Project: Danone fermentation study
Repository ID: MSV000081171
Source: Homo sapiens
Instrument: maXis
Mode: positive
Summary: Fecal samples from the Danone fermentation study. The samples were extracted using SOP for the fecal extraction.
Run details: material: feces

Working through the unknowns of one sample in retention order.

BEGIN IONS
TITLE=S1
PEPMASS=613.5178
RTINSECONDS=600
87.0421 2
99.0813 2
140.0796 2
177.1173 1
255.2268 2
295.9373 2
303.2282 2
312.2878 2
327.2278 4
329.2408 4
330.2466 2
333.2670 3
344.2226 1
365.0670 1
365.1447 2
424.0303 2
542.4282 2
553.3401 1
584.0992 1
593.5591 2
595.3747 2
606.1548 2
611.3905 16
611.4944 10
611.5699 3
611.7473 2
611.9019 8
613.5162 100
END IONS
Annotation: Ion formula probably C40H69O4+. A better scan would help confirm this.

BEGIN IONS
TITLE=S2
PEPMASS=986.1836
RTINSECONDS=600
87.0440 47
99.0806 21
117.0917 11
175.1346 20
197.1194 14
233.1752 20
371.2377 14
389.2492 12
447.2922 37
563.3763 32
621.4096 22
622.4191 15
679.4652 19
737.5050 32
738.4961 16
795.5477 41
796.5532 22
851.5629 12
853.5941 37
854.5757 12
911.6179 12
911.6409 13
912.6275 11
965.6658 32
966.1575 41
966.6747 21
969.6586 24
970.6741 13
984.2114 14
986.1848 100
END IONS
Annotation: By mass alone: 117.0917 C6H13O2+, 99.0806 C6H11O+, 87.0440 C4H7O2+. No confident formula. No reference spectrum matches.

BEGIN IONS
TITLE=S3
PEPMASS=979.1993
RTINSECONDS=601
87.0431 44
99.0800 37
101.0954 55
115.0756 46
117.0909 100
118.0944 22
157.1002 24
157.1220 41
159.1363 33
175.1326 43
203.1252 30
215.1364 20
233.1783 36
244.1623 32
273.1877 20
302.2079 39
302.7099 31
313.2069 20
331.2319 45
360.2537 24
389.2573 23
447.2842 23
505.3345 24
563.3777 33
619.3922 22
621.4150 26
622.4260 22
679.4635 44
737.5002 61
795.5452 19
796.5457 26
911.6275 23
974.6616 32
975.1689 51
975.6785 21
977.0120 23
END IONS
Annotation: By mass alone: 157.1002 C12H13+, 115.0756 C6H11O2+, 87.0431 C4H7O2+. No confident formula. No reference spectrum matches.
